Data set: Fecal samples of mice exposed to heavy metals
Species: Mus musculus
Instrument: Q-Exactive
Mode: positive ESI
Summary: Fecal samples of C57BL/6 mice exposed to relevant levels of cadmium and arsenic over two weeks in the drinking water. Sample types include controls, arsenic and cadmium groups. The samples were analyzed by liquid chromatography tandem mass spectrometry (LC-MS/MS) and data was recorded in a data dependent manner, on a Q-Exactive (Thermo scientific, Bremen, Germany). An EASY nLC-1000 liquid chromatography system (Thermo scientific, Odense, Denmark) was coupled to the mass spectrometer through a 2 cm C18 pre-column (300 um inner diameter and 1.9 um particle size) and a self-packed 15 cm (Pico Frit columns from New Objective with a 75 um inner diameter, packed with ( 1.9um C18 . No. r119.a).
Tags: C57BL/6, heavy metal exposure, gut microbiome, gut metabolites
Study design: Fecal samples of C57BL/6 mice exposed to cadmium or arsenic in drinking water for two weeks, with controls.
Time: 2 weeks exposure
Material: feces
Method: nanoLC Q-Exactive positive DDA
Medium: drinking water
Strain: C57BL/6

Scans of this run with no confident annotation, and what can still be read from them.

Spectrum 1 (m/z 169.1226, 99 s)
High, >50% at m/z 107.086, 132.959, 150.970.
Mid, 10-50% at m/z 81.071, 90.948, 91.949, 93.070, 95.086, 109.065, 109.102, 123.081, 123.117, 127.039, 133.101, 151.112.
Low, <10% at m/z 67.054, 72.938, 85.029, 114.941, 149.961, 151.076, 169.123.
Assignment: Main product ions: 123.117 C9H15+, 107.086 C8H11+. Likely formula C10H16O2 ([M+H]+, ion C10H17O2+).

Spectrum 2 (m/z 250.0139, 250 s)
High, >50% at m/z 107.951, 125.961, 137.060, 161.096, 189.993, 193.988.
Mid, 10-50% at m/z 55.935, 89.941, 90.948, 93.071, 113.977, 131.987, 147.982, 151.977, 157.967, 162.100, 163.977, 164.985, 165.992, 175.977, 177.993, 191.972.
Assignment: Likely inorganic or metal-containing ion.

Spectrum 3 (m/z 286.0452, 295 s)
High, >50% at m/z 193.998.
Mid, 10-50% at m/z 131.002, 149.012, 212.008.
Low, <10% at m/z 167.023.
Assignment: Likely metal adduct ion.

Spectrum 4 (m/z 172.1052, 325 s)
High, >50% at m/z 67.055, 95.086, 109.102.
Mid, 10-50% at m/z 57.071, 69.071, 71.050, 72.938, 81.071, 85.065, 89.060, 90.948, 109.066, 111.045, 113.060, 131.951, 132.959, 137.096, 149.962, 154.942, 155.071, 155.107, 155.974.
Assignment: Tentative composition C9H15O3+. What was isolated is the M+1 isotope of that ion.

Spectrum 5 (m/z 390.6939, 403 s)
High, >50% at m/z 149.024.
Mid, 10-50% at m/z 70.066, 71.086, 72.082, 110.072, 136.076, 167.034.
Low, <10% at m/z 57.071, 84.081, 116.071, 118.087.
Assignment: Low-mass fragments fit 72.082 C4H10N+, 71.086 C5H11+, 70.066 C4H8N+. Commonly read as 70.066 (proline immonium), though other structures fit.

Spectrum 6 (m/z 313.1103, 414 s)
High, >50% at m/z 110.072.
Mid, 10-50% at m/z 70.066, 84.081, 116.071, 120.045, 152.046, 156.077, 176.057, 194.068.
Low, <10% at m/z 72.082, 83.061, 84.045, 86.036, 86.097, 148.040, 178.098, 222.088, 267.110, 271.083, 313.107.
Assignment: Low-mass fragments fit 156.077 C6H10N3O2+, 110.072 C5H8N3+, 70.066 C4H8N+. Commonly read as 110.072 (histidine immonium), 70.066 (proline immonium), though other structures fit.

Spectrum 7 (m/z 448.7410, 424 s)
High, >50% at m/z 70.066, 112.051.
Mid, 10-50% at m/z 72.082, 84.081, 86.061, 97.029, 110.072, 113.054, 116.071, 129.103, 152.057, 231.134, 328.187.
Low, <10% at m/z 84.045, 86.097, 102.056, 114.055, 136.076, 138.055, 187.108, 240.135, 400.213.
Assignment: Low-mass fragments fit 112.051 C4H6N3O+, 97.029 C5H5O2+, 70.066 C4H8N+. Commonly read as 70.066 (proline immonium), though other structures fit.

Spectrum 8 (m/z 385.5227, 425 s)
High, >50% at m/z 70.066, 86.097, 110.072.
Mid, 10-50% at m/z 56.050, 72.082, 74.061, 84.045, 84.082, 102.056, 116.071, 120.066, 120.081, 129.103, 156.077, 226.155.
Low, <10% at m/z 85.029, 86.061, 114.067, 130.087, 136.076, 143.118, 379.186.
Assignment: Low-mass fragments fit 110.072 C5H8N3+, 86.097 C5H12N+, 70.066 C4H8N+. Commonly read as 110.072 (histidine immonium), 86.097 (leucine or isoleucine immonium), 70.066 (proline immonium), though other structures fit.

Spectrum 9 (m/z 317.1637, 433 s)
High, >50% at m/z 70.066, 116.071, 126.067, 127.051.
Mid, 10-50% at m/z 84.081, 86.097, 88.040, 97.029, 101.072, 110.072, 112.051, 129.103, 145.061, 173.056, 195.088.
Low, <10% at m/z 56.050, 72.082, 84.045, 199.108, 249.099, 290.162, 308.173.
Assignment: Low-mass fragments fit 127.051 C5H7N2O2+, 116.071 C5H10NO2+, 70.066 C4H8N+. Commonly read as 70.066 (proline immonium), though other structures fit.

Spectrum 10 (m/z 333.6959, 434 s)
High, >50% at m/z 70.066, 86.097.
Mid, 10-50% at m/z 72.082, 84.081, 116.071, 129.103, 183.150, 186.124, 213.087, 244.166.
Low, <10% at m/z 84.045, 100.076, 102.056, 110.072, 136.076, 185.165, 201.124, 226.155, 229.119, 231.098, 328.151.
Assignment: Low-mass fragments fit 86.097 C5H12N+, 72.082 C4H10N+, 70.066 C4H8N+. Commonly read as 86.097 (leucine or isoleucine immonium), 70.066 (proline immonium), though other structures fit.

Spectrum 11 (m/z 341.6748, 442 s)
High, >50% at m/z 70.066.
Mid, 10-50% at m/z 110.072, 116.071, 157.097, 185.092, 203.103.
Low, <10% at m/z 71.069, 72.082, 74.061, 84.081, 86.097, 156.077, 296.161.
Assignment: Low-mass fragments fit 116.071 C5H10NO2+, 110.072 C5H8N3+, 70.066 C4H8N+. Commonly read as 70.066 (proline immonium), though other structures fit.

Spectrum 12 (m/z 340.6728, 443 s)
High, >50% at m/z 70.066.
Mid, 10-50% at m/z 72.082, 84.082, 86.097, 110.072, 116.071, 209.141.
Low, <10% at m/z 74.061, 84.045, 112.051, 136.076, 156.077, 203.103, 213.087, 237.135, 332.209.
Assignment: Low-mass fragments fit 116.071 C5H10NO2+, 110.072 C5H8N3+, 70.066 C4H8N+. Commonly read as 110.072 (histidine immonium), 70.066 (proline immonium), though other structures fit.

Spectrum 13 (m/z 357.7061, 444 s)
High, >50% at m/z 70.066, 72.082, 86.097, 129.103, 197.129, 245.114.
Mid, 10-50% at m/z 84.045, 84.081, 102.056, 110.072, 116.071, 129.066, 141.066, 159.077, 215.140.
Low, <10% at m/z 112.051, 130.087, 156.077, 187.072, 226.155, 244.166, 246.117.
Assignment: Low-mass fragments fit 86.097 C5H12N+, 72.082 C4H10N+, 70.066 C4H8N+. Commonly read as 86.097 (leucine or isoleucine immonium), 70.066 (proline immonium), though other structures fit.

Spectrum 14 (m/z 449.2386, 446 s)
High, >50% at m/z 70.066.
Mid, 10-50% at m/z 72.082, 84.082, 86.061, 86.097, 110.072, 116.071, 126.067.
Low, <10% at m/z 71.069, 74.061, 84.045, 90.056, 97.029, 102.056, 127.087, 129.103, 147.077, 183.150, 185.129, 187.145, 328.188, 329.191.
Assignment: Low-mass fragments fit 126.067 C5H8N3O+, 86.097 C5H12N+, 70.066 C4H8N+. Commonly read as 86.097 (leucine or isoleucine immonium), 70.066 (proline immonium), though other structures fit.

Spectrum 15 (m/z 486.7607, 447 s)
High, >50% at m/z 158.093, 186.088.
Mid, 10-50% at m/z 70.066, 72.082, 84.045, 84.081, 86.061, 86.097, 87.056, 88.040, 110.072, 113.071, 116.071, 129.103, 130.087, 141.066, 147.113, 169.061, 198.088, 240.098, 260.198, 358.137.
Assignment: Low-mass fragments fit 158.093 C6H12N3O2+, 141.066 C6H9N2O2+, 88.040 C3H6NO2+.

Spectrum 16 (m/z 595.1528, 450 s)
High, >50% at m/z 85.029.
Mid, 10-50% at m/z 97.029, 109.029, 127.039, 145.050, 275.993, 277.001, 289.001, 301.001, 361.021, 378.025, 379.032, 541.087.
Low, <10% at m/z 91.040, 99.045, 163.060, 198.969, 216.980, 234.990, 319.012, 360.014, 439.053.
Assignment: Low-mass fragments fit 109.029 C6H5O2+, 97.029 C5H5O2+, 85.029 C4H5O2+.

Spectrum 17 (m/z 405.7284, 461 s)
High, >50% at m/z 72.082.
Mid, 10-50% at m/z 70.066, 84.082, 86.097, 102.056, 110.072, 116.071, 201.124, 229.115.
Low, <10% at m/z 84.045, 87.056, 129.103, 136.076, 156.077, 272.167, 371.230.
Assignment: Low-mass fragments fit 116.071 C5H10NO2+, 72.082 C4H10N+, 70.066 C4H8N+. Commonly read as 70.066 (proline immonium), though other structures fit.

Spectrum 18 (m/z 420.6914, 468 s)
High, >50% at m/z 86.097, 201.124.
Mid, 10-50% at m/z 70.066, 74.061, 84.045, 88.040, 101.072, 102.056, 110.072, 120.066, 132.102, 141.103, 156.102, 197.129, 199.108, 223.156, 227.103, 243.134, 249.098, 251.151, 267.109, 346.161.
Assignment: Low-mass fragments fit 110.072 C5H8N3+, 86.097 C5H12N+, 70.066 C4H8N+. Commonly read as 110.072 (histidine immonium), 86.097 (leucine or isoleucine immonium), 70.066 (proline immonium), though other structures fit.

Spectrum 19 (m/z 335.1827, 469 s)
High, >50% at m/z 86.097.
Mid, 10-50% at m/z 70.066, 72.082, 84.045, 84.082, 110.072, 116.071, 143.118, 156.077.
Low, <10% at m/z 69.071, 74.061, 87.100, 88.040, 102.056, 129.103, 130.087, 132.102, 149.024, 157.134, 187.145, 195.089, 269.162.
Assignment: Ranked ion formulas (unconfirmed): C15H23N6O3+ (97% of fragment height). Low-mass fragments fit 86.097 C5H12N+, 72.082 C4H10N+, 70.066 C4H8N+. Commonly read as 86.097 (leucine or isoleucine immonium), 70.066 (proline immonium), though other structures fit.

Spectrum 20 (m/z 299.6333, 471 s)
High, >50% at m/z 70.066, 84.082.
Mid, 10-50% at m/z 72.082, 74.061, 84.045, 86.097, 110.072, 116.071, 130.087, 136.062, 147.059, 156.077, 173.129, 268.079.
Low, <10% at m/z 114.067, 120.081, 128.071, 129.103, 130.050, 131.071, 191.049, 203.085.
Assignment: Low-mass fragments fit 86.097 C5H12N+, 84.082 C5H10N+, 70.066 C4H8N+. Commonly read as 86.097 (leucine or isoleucine immonium), 84.082 (lysine or pipecolate immonium), 70.066 (proline immonium), though other structures fit.

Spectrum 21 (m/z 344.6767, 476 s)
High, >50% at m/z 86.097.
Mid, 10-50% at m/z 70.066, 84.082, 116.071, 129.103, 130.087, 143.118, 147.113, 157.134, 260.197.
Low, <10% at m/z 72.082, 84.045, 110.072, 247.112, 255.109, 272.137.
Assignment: Low-mass fragments fit 86.097 C5H12N+, 84.082 C5H10N+, 70.066 C4H8N+. Commonly read as 86.097 (leucine or isoleucine immonium), 84.082 (lysine or pipecolate immonium), 70.066 (proline immonium), though other structures fit.

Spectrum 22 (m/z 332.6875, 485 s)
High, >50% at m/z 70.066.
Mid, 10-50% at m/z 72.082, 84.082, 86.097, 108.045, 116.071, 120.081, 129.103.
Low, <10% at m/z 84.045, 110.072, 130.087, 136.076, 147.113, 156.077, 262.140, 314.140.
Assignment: Low-mass fragments fit 108.045 C6H6NO+, 72.082 C4H10N+, 70.066 C4H8N+. Commonly read as 70.066 (proline immonium), though other structures fit.
